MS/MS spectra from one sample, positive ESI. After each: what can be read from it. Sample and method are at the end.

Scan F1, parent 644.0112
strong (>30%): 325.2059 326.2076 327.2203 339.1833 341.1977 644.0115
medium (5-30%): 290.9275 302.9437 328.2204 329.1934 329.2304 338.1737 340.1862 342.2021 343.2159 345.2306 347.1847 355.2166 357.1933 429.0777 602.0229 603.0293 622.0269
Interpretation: Reads as inorganic or metal-containing ion. A better scan would help confirm this. Retention time: 3 s.

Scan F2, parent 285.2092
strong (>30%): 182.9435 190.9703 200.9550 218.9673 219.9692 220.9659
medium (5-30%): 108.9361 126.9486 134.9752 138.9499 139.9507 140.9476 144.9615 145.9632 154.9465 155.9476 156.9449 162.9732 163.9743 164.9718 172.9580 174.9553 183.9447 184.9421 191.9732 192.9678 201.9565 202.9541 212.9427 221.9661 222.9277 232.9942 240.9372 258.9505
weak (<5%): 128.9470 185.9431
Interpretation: Reads as inorganic or metal-containing ion. Retention time: 13 s.

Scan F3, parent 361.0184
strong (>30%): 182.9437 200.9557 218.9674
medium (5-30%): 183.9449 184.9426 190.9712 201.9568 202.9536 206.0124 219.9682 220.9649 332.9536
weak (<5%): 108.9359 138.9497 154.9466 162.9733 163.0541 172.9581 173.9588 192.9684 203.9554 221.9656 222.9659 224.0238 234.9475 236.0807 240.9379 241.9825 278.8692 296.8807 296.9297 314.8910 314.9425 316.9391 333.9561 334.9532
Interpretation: Reads as inorganic or metal-containing ion. Retention time: 13 s.

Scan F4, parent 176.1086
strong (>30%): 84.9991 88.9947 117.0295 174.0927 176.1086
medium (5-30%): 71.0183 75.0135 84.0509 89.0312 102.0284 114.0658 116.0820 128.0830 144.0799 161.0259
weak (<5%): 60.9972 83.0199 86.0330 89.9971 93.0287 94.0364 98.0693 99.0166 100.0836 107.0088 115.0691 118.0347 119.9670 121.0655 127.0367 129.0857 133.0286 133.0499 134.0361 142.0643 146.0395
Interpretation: No confident formula. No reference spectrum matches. Retention time: 14 s.

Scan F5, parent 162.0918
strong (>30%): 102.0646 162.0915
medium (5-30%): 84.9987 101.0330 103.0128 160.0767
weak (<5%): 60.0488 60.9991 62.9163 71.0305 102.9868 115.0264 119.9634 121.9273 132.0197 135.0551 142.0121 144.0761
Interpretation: Ion formula probably C10H12NO+. A better scan would help confirm this. Retention time: 16 s.

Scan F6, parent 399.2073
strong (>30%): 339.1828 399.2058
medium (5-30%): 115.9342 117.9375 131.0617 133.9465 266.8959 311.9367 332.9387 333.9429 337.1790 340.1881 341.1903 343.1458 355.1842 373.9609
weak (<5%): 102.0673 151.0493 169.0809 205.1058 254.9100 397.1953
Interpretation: Ion formula probably C26H27N2O2+. A better scan would help confirm this. Retention time: 98 s.

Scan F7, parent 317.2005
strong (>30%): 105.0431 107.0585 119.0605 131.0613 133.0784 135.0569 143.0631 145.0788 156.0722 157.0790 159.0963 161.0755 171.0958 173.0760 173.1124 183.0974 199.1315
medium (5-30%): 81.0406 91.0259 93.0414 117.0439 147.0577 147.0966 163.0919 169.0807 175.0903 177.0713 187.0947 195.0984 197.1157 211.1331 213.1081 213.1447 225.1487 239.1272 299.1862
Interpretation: Low-mass fragments fit 119.0605 C7H7N2+. No confident formula. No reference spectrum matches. Retention time: 106 s.

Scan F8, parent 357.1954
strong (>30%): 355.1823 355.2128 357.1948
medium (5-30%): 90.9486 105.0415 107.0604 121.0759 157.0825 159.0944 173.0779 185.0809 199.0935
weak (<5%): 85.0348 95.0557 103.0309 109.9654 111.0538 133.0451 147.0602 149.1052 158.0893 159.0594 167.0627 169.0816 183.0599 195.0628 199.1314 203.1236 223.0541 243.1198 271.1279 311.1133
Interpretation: Low-mass fragments fit 107.0604 C6H7N2+. No confident formula. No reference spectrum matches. Retention time: 129 s.

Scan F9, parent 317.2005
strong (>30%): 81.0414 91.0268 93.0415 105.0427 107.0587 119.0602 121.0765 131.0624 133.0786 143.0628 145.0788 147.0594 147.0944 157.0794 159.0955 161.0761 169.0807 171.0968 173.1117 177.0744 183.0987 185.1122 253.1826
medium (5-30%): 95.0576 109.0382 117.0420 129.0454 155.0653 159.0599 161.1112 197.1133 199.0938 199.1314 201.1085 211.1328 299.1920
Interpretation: Low-mass fragments fit 119.0602 C7H7N2+. No confident formula. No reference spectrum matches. Retention time: 144 s.

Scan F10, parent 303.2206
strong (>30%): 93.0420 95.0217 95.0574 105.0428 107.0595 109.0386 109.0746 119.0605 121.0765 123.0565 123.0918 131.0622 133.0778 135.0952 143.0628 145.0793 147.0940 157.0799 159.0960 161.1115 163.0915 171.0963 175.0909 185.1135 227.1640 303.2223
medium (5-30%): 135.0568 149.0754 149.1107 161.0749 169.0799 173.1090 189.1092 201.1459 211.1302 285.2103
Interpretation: Precursor loses H2O to 285.2103. No confident formula. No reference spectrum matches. Retention time: 154 s.

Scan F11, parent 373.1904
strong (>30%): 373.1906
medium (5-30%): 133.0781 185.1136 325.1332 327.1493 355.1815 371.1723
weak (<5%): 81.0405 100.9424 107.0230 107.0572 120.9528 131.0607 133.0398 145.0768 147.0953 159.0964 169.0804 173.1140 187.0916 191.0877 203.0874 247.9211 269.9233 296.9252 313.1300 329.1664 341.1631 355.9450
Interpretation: Precursor loses CH4O to 341.1631. Low-mass fragments fit 131.0607 C8H7N2+. No confident formula. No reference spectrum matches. Retention time: 163 s.

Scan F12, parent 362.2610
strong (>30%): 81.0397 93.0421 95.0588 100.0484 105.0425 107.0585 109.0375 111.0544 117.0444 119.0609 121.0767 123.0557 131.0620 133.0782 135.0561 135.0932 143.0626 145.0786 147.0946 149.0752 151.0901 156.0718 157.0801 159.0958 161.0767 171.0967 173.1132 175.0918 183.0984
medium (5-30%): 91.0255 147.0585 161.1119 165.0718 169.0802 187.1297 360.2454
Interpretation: Low-mass fragments fit 123.0557 C6H7N2O+, 119.0609 C7H7N2+, 117.0444 C7H5N2+. No confident formula. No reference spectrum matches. Retention time: 165 s.

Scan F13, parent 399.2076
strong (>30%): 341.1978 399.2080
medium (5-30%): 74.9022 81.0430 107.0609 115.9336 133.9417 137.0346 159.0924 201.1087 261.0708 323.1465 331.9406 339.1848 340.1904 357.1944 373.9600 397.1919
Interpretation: Precursor loses C2H4O2 to 339.1848. Low-mass fragments fit 107.0609 C6H7N2+. No confident formula. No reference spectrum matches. Retention time: 166 s.

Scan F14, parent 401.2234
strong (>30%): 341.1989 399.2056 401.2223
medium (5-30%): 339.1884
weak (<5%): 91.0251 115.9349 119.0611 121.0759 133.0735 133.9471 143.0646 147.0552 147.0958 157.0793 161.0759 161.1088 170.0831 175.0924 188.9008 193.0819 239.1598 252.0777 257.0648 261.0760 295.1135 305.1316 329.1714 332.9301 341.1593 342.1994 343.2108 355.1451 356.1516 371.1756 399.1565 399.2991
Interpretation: No confident formula. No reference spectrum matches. Retention time: 169 s.

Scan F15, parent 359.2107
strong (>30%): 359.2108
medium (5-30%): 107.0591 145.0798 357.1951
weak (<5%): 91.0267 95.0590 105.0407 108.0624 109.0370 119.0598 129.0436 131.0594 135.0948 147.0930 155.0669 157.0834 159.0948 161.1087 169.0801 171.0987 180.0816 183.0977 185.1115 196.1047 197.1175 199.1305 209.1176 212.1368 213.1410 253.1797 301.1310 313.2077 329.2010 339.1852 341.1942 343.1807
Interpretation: Low-mass fragments fit 119.0598 C7H7N2+. No confident formula. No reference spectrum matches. Retention time: 172 s.

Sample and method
Source: Sarcophyton glaucum
Instrument: maXis
Method: C18 reverse phase, ESI positive, maXis
Extract: dichloromethane-methanol (1:1)
Material: soft coral tissue, dried
Genotype: clade F
Latitude and longitude as deposited: 6.98 N, 134.22 E
Study: Sarcophyton coral samples from Palau
